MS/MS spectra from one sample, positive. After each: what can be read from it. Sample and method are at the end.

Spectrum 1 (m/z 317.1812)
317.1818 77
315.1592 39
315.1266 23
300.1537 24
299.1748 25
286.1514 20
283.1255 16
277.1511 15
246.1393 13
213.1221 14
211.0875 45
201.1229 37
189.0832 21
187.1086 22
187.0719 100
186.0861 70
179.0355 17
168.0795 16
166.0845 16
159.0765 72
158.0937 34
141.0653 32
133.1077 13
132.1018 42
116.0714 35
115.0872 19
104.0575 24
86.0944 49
C13H25N4O5+; most likely C13H24N4O5 as [M+H]+. No structure assigned. This scan alone may not settle the call. (p = 0.87). It comes off at 1.7 min.
Peaks:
- m/z 317.1818 C13H25N4O5+ (precursor)
- m/z 300.1537 C13H22N3O5+ loss of NH3
- m/z 277.1511 C10H21N4O5+ loss of C3H4
- m/z 213.1221 C10H17N2O3+
- m/z 201.1229 C9H17N2O3+
- m/z 187.0719 C7H11N2O4+
- m/z 186.0861 C7H12N3O3+
- m/z 166.0845 C7H10N4O+•
- m/z 159.0765 C6H11N2O3+
- m/z 141.0653 C6H9N2O2+
- m/z 132.1018 C6H14NO2+
- m/z 116.0714 C5H10NO2+
- m/z 115.0872 C5H11N2O+

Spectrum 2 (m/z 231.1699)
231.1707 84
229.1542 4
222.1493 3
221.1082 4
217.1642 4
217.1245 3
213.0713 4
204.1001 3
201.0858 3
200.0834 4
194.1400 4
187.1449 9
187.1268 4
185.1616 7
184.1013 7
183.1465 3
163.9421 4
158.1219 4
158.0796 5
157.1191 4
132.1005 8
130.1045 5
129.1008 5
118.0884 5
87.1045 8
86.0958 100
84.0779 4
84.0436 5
C11H23N2O3+; most likely C11H22N2O3 as [M+H]+. No structure assigned. Likely class: Carboxylic acids and derivatives. (p = 0.88). It comes off at 1.7 min.
Structure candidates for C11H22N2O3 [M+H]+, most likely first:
- H-Ile-Val-OH, CCC(C)C(N)C(=O)NC(C(=O)O)C(C)C: 0.05
- Leucylvaline, CC(C)CC(N)C(=O)NC(C(=O)O)C(C)C: 0.05
- none of these: 0.90
Peaks:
- m/z 231.1707 C11H23N2O3+ (precursor)
- m/z 86.0958 C5H12N+
- m/z 84.0436 C4H6NO+

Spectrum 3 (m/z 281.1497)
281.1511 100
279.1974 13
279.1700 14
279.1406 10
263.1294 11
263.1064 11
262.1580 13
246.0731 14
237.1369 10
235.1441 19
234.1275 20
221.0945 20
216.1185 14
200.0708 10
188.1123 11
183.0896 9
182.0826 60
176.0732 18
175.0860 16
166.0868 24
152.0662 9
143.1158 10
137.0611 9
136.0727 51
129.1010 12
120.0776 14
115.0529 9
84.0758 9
Losses from the precursor: CH2O2 to 235.1441. Low-mass fragments fit 166.0868 C9H12NO2+. No formula scored well. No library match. It comes off at 1.7 min.

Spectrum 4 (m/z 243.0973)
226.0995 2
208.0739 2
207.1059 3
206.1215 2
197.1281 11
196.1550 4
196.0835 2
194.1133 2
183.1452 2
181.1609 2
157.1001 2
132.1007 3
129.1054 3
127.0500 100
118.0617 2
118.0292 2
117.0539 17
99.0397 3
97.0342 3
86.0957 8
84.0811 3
[M+H]+ of C10H14N2O5; best candidate, uncertain: Thymidine, Cc1cn(C2CC(O)C(CO)O2)c(=O)[nH]c1=O. Likely class: Pyrimidine nucleosides. (p = 0.70). It comes off at 1.6 min.
Structure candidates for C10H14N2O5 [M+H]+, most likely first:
- Thymidine, Cc1cn(C2CC(O)C(CO)O2)c(=O)[nH]c1=O: 0.70
- none of these: 0.30
Peaks:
- m/z 127.0500 C5H7N2O2+
- m/z 117.0539 C5H9O3+
- m/z 86.0957 C5H12N+

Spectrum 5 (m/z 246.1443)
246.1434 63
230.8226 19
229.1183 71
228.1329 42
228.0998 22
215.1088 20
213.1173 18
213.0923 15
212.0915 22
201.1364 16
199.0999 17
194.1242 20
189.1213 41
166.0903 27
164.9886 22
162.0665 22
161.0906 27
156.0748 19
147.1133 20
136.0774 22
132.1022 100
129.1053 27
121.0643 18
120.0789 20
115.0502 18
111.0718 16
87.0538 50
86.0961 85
C10H20N3O4+; most likely C10H19N3O4 as [M+H]+. No structure assigned. It comes off at 1.6 min.

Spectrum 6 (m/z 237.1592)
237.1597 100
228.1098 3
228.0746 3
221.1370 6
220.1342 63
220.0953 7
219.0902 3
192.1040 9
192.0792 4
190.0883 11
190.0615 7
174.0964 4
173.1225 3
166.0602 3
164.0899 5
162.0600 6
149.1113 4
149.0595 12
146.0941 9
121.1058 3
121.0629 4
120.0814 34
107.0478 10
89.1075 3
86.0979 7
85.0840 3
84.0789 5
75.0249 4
Tentative composition C13H21N2O2+. It comes off at 1.7 min.

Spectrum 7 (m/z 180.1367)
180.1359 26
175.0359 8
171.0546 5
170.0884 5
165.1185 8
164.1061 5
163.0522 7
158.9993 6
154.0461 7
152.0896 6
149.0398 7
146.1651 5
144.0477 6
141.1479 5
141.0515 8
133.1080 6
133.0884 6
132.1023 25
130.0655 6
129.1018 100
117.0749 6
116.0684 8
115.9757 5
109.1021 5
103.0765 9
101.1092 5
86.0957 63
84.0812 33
Low-mass fragments fit 86.0957 C5H12N+, 84.0812 C5H10N+. No formula scored well. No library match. It comes off at 1.8 min.

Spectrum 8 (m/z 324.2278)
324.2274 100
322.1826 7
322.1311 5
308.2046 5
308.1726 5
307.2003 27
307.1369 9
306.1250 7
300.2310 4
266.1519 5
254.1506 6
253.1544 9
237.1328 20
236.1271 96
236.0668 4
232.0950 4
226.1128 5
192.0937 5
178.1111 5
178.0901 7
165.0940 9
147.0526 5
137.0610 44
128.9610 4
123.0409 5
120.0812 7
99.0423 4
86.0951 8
C17H30N3O3+; most likely C17H29N3O3 as [M+H]+. No structure assigned. (p = 0.81). It comes off at 1.6 min.
Peaks:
- m/z 324.2274 C17H30N3O3+ (precursor)
- m/z 307.2003 C17H27N2O3+ loss of NH3
- m/z 254.1506 C12H20N3O3+ loss of C5H10
- m/z 253.1544 C13H21N2O3+ loss of C4H9N
- m/z 236.1271 C13H18NO3+ loss of C4H12N2
- m/z 120.0812 C8H10N+

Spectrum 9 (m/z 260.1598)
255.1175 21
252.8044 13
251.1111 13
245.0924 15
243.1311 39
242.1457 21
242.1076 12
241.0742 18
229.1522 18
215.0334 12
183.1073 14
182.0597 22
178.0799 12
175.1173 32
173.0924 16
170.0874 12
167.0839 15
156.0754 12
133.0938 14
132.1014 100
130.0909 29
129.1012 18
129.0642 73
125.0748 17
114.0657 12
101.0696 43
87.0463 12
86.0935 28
Tentative composition C11H22N3O4+. It comes off at 1.7 min.

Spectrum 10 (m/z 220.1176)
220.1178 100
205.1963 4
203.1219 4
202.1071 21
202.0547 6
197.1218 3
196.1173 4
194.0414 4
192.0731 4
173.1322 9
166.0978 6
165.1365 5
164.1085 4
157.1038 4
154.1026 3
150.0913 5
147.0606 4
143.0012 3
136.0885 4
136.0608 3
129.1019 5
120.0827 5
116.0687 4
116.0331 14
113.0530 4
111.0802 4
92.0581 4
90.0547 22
[M+H]+ of C9H17NO5; best candidate, uncertain: pantothenic acid, CC(C)(CO)C(O)C(=O)NCCC(=O)O. It comes off at 1.6 min.

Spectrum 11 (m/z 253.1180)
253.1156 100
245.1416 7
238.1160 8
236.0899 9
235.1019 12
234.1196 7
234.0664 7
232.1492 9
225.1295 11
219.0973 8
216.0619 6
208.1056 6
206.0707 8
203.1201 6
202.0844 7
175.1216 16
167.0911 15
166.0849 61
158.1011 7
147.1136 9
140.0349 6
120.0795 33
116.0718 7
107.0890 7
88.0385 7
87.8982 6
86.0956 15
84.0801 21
Low-mass fragments fit 88.0385 C3H6NO2+, 86.0956 C5H12N+, 84.0801 C5H10N+. No formula scored well. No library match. It comes off at 1.7 min.

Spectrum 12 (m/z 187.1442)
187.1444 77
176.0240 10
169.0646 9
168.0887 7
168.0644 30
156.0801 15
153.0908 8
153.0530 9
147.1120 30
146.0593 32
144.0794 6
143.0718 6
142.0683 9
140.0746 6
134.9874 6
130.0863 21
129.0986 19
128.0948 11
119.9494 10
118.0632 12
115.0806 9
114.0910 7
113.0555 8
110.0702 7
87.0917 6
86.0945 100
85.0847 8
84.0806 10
Composition C9H19N2O2+; not identified further. This scan alone may not settle the call. Some main peaks are unassigned, so the spectrum may be mixed. It comes off at 1.7 min.

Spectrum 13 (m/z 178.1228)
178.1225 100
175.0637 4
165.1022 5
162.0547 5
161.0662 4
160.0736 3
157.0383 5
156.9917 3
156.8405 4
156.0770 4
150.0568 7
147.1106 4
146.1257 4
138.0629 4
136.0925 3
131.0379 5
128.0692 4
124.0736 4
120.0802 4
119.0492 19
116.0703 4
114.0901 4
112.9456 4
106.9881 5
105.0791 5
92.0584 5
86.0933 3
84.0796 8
C11H16NO+; most likely C11H15NO as [M+H]+. No structure assigned. It comes off at 1.6 min.

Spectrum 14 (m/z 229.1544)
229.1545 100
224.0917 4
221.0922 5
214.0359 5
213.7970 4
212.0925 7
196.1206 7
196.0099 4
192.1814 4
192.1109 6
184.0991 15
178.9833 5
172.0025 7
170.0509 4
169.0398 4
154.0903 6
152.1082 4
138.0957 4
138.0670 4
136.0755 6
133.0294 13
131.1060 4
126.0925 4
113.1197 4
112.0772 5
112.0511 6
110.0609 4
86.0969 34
Tentative composition C11H21N2O3+. It comes off at 1.6 min.

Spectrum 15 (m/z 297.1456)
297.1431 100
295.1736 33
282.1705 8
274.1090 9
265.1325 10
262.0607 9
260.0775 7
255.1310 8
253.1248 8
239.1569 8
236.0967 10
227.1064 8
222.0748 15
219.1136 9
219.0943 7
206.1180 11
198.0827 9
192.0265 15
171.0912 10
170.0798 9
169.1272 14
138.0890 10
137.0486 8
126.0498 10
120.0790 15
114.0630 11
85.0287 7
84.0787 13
Tentative composition C14H21N2O5+. This scan alone may not settle the call. It comes off at 1.8 min.

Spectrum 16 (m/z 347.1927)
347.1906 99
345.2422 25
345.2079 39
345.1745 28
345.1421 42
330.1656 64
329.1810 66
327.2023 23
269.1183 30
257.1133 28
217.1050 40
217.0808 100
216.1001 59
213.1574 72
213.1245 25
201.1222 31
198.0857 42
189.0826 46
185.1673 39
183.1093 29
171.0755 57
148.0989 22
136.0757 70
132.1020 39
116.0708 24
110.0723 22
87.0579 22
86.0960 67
Tentative composition C14H27N4O6+. (p = 0.81). It comes off at 1.8 min.
Structure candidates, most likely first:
- COC(=O)C=CC(=O)NCC(NC(=O)C(N)CC(C)C)C(=O)O as [M+NH4]+: 0.05
- Ser-Gln-Leu, CC(C)CC(NC(=O)C(CCC(N)=O)NC(=O)C(N)CO)C(=O)O as [M+H]+: 0.05
- CCC(C)C(NC(=O)C(CCN)NC(=O)C(N)CC(=O)O)C(=O)O as [M+H]+ (in silico): 0.05
- none of these: 0.85
Peaks:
- m/z 347.1906 C14H27N4O6+ (precursor)
- m/z 330.1656 C14H24N3O6+ loss of NH3
- m/z 329.1810 C14H25N4O5+ loss of H2O
- m/z 257.1133 C11H17N2O5+ loss of C3H10N2O
- m/z 217.0808 C8H13N2O5+
- m/z 216.1001 C11H12N4O+•
- m/z 201.1222 C9H17N2O3+
- m/z 183.1093 C4H15N4O4+
- m/z 171.0755 C7H11N2O3+
- m/z 148.0989 C9H12N2+•
- m/z 136.0757 C8H10NO+
- m/z 132.1020 C6H14NO2+
- m/z 116.0708 C5H10NO2+
- m/z 86.0960 C5H12N+

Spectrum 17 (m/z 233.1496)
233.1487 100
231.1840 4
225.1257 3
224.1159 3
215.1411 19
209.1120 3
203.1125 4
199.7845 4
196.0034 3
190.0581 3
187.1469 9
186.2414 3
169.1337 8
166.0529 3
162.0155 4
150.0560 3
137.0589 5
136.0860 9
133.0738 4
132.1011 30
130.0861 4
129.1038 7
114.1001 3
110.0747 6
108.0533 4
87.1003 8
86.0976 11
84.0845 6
C10H21N2O4+; most likely C10H20N2O4 as [M+H]+. No structure assigned. It comes off at 1.7 min.

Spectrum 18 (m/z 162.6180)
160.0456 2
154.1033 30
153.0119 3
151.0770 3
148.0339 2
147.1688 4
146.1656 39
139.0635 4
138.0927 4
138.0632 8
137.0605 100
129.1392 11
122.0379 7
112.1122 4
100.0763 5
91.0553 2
No formula scored well. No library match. It comes off at 1.5 min.

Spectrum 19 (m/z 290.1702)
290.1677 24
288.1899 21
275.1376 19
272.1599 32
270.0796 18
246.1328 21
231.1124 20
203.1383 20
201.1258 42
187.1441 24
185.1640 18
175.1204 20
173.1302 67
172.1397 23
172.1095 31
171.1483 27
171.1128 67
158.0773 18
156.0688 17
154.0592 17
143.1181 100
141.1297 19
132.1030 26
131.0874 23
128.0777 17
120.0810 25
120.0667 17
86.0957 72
C12H24N3O5+; most likely C12H23N3O5 as [M+H]+. No structure assigned. This scan alone may not settle the call. (p = 0.87). It comes off at 1.6 min.
Structure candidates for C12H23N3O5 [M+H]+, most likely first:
- Gly-Leu-Thr, CC(C)CC(NC(=O)CN)C(=O)NC(C(=O)O)C(C)O: 0.04
- Leu-Gly-Thr, CC(C)CC(N)C(=O)NCC(=O)NC(C(=O)O)C(C)O: 0.04
- Gly-Ile-Thr, CCC(C)C(NC(=O)CN)C(=O)NC(C(=O)O)C(C)O: 0.03
- Ser-Ala-Ile, CCC(C)C(NC(=O)C(C)NC(=O)C(N)CO)C(=O)O: 0.03
- none of these: 0.86
Peaks:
- m/z 290.1677 C12H24N3O5+ (precursor)
- m/z 272.1599 C12H22N3O4+ loss of H2O
- m/z 246.1328 C11H20NO5+ loss of CH4N2
- m/z 203.1383 C9H19N2O3+ loss of C3H5NO2
- m/z 201.1258 C12H15N3+•
- m/z 187.1441 C9H19N2O2+
- m/z 185.1640 C10H21N2O+
- m/z 171.1483 C9H19N2O+
- m/z 171.1128 C8H15N2O2+
- m/z 156.0688 C10H8N2+•
- m/z 143.1181 C7H15N2O+
- m/z 120.0810 C8H10N+
- m/z 86.0957 C5H12N+

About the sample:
Source: Mus musculus
Mass spectrometer: maXis
Preparation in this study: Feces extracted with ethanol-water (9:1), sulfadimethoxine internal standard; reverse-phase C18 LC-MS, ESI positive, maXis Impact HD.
Extract: ethanol-water (9:1)
Strain: FVB
Material: feces
Antibiotics: none
Treatment: normal chow diet
Method: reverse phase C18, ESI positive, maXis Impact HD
Time: 2-3 months
Study: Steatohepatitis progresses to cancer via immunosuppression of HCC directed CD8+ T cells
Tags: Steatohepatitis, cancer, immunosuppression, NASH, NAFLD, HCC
